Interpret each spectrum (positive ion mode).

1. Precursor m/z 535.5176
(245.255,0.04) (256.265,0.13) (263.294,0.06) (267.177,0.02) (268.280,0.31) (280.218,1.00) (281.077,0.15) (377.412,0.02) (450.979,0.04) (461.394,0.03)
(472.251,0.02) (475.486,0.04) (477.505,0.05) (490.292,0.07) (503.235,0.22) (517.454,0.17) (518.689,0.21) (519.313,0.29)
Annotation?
Tentative composition C34H67N2O2+. Another ion of the same compound would help confirm this. RT 23.4 min.

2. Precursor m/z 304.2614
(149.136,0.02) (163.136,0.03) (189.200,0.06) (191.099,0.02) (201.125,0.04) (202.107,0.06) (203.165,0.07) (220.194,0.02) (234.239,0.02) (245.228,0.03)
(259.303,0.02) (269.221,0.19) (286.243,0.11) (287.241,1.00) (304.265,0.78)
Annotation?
Tentative composition C20H34NO+. A better scan would help confirm this. Much of the strong signal is not assigned to this ion. RT 22.5 min.

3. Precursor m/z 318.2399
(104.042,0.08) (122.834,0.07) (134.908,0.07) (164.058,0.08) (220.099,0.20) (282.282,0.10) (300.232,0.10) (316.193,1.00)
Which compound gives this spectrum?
The ion is C18H33NNaO2+. Another ion of the same compound would help confirm this. RT 21.6 min.

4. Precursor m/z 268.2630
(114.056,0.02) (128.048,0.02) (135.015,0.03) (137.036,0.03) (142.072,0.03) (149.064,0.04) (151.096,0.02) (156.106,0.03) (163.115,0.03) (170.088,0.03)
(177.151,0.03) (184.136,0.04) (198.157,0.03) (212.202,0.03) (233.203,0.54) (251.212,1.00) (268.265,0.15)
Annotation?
The ion is C17H34NO+. A better scan would help confirm this. Much of the strong signal is not assigned to this ion. RT 22.9 min.

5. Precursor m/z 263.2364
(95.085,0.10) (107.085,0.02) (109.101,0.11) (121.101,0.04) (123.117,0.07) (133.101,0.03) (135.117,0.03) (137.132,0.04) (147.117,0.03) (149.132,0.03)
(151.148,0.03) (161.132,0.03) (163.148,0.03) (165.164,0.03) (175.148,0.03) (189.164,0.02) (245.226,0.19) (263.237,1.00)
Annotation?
Probably FA 18:2, C18H32O2, as [M+H-H2O]+. RT 22.4 min.
Assigned peaks: 95.085 = C7H11+; 107.085 = C8H11+; 109.101 = C8H13+; 121.101 = C9H13+; 123.117 = C9H15+; 133.101 = C10H13+; 135.117 = C10H15+; 137.132 = C10H17+; 147.117 = C11H15+; 149.132 = C11H17+; 151.148 = C11H19+; 161.132 = C12H17+; 163.148 = C12H19+; 165.164 = C12H21+ loss of C6H10O; 175.148 = C13H19+ loss of C5H12O; 189.164 = C14H21+ loss of C4H10O; 245.226 = C18H29+ loss of H2O; 263.237 = C18H31O+ (precursor)

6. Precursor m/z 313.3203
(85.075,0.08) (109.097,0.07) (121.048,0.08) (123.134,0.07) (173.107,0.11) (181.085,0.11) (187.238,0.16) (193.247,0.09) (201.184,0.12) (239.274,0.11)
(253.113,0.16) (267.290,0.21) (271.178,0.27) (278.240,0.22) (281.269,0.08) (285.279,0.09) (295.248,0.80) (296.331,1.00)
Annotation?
The ion is C19H41N2O+. A better scan would help confirm this. RT 22.3 min.

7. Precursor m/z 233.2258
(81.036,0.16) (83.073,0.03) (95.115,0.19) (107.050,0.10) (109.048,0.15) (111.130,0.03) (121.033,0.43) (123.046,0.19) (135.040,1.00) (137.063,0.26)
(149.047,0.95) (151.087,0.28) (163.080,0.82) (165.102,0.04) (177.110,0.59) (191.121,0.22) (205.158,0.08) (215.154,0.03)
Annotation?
The ion is C17H29+. A better scan would help confirm this. Much of the strong signal is not assigned to this ion. RT 22.3 min.

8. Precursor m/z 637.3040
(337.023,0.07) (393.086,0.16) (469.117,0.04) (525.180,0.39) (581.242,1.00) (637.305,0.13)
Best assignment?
Tentative composition C33H51O8P2+. Another ion of the same compound would help confirm this. RT 22.7 min.
Assigned peaks: 337.023 = C11H15O8P2+; 393.086 = C15H23O8P2+; 469.117 = C21H27O8P2+; 525.180 = C25H35O8P2+; 581.242 = C29H43O8P2+ loss of C4H8; 637.305 = C33H51O8P2+ (precursor)

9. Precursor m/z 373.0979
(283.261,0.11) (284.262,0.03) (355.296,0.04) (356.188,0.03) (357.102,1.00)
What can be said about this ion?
Ranked ion formulas (unconfirmed): C24H18ClO2+, score 0.08. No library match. RT 22.2 min.

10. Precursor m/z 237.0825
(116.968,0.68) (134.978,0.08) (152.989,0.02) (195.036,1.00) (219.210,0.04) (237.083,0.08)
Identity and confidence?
Probably not a sample metabolite as such: calcium adduct ion, CaC8H21O3S+. RT 22.6 min.

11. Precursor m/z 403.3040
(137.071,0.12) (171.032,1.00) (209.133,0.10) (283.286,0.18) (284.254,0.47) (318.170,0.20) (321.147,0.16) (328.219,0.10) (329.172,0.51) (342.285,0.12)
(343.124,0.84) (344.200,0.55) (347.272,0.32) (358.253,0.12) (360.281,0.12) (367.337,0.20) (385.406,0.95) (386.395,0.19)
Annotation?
Tentative composition C22H43O6+. A better scan would help confirm this. Much of the strong signal is not assigned to this ion. RT 22.0 min.

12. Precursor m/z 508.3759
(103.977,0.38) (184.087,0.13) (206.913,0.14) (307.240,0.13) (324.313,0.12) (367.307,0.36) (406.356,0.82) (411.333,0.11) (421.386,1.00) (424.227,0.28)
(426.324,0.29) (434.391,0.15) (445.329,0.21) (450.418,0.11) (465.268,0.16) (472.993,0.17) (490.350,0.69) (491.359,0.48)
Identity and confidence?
Tentative composition C26H55NO6P+. A better scan would help confirm this. RT 22.0 min.

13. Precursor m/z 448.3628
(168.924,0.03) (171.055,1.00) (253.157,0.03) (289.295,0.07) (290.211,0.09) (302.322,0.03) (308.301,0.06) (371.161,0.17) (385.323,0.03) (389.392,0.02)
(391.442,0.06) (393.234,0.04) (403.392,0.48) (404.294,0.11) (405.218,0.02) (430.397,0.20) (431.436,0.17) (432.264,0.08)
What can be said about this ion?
Tentative composition C24H50NO6+. A better scan would help confirm this. Much of the strong signal is not assigned to this ion. RT 21.9 min.

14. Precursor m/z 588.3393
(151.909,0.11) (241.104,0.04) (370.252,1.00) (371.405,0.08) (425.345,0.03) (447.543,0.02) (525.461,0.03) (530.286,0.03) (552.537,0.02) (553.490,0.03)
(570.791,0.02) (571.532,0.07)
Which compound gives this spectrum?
[M+Na]+ of C33H47N3O5, probably CC(C)(C)c1cc(Cn2c(=O)[nH]c(=O)n(Cc3cc(C(C)(C)C)c(O)c(C(C)(C)C)c3)c2=O)cc(C(C)(C)C)c1O. Class: Benzene and substituted derivatives. A better scan would help confirm this. RT 22.8 min.
Assigned peaks: 241.104 = C10H18NaO5+
Chance of each structure for C33H47N3O5 [M+Na]+: 71% CC(C)(C)c1cc(Cn2c(=O)[nH]c(=O)n(Cc3cc(C(C)(C)C)c(O)c(C(C)(C)C)c3)c2=O)cc(C(C)(C)C)c1O; 29% not listed

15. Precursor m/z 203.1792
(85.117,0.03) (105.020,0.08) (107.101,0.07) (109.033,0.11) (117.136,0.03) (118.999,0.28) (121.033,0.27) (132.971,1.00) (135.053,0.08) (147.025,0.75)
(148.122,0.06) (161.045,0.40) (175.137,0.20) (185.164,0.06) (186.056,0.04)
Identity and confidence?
The ion is C15H23+. A better scan would help confirm this. Much of the strong signal is not assigned to this ion. RT 21.7 min.

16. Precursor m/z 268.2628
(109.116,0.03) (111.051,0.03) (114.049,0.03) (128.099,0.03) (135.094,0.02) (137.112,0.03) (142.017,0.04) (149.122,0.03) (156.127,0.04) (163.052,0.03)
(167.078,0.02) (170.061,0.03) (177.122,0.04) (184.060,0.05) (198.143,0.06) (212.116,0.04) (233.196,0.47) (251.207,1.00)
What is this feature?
The ion is C17H34NO+. A better scan would help confirm this. Much of the strong signal is not assigned to this ion. RT 21.9 min.

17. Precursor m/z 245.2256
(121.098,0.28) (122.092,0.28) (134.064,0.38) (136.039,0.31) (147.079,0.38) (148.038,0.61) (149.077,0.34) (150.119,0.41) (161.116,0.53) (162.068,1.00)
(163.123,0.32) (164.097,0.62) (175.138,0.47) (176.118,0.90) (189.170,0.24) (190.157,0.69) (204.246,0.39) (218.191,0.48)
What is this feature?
The ion is C18H29+. Another ion of the same compound would help confirm this. Much of the strong signal is not assigned to this ion. RT 22.4 min.

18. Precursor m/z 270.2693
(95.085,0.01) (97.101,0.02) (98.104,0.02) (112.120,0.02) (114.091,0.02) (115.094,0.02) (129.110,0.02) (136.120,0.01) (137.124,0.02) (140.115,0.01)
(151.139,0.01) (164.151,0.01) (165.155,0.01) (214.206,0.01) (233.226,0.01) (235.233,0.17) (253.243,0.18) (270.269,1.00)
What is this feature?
Neutral losses: NH3 to 253.243, H2O + NH3 to 235.233. No confident formula. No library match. RT 22.3 min.

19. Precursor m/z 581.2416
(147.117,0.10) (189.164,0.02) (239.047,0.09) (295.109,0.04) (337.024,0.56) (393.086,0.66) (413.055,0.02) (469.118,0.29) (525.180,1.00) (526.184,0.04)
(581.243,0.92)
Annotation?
Neutral losses: C4H8 to 525.180. Low-mass fragments fit 147.117 C11H15+. No confident formula. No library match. RT 22.8 min.

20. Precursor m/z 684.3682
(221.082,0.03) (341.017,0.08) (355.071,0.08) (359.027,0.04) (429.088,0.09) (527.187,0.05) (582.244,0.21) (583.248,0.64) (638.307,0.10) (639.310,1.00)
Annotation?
Reads as siloxane background ion. RT 23.1 min.

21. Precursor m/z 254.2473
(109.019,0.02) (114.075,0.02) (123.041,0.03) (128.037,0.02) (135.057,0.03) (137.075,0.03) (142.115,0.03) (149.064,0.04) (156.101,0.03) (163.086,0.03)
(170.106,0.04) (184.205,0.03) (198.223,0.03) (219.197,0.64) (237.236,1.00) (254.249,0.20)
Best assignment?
The ion is C16H32NO+. A better scan would help confirm this. Much of the strong signal is not assigned to this ion. RT 22.7 min.

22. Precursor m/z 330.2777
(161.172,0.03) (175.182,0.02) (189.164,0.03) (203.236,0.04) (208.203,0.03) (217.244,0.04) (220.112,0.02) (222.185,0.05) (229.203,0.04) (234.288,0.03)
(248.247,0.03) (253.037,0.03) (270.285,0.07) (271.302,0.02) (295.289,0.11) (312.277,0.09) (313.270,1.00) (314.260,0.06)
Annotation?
The ion is C22H36NO+. A better scan would help confirm this. Much of the strong signal is not assigned to this ion. RT 22.0 min.

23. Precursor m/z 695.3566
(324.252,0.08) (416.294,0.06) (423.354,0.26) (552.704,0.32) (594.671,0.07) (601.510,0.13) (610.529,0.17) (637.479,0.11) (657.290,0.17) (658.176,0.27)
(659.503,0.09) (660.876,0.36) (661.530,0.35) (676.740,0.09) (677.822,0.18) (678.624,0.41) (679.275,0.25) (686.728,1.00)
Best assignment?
Tentative composition C35H57N2O8P2+. Another ion of the same compound would help confirm this. Much of the strong signal is not assigned to this ion. RT 22.8 min.

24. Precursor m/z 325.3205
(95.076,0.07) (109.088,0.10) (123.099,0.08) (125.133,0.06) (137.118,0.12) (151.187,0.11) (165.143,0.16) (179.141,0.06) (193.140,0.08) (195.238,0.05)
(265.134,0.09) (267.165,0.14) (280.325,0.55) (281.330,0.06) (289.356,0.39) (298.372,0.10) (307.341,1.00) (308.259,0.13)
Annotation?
Tentative composition C20H41N2O+. A better scan would help confirm this. Much of the strong signal is not assigned to this ion. RT 22.5 min.

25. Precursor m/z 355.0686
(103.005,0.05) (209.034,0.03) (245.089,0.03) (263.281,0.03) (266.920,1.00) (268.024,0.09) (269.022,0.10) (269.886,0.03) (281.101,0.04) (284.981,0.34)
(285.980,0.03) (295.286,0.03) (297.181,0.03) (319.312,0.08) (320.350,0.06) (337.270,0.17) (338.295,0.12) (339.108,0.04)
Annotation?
Reads as siloxane background ion. A better scan would help confirm this. RT 21.7 min.

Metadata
Species: Homo sapiens
Mass spectrometer: LTQ Orbitrap Velos
Preparation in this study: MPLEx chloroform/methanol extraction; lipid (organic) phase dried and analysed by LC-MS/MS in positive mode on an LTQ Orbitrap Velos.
Time: 7 hours
Treatment: MERS-CoV expressing RFP infection
Material: Calu-3 2B4 cells
Method: lipidomics, positive mode
Dataset: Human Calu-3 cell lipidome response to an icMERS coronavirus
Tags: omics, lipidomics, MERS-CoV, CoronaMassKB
